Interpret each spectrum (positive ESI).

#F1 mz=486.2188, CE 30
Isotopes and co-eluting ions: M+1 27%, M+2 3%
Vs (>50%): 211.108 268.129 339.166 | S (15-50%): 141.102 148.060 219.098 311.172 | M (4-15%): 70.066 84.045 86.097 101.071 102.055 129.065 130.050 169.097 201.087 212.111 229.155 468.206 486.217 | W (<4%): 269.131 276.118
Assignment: Small ions: 130.050 C5H8NO3+, 129.065 C5H9N2O2+, 102.055 C4H8NO2+, 101.071 C4H9N2O+, 86.097 C5H12N+, 84.045 C4H6NO+, 70.066 C4H8N+. Candidate ion formulas, none certain: C20H32N5O9+ 0.37. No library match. Observed at 5.0 min.

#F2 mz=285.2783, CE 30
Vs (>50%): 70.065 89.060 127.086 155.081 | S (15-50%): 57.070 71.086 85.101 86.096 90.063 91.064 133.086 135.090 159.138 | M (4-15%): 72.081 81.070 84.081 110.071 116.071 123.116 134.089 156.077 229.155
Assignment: Small ions: 159.138 C9H19O2+, 89.060 C4H9O2+, 85.101 C6H13+, 84.081 C5H10N+, 81.070 C6H9+, 72.081 C4H10N+, 71.086 C5H11+, 70.065 C4H8N+, 57.070 C4H9+. No confident formula. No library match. The spectrum may be mixed. Observed at 5.1 min.

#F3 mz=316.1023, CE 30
Vs (>50%): 107.049 [C7H7O+] 116.070 [C5H10NO2+] | S (15-50%): 70.065 [C4H8N+] 86.096 [C5H12N+] 87.044 [C4H7O2+] 103.039 [C4H7O3+] 149.060 [C9H9O2+] 173.128 | M (4-15%): 72.081 [C4H10N+] 89.060 [C4H9O2+] 105.043 167.069 [C9H11O3+] 201.123 299.159 | W (<4%): 60.045 62.954 121.065 172.861 175.095 233.997 271.167
Assignment: Best ion formula, uncertain: C13H18NO8+. Confidence 0.65. The spectrum may be mixed. Observed at 5.1 min.

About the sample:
Mass spectrometer: Thermo Scientific Q Exactive Plus
Repository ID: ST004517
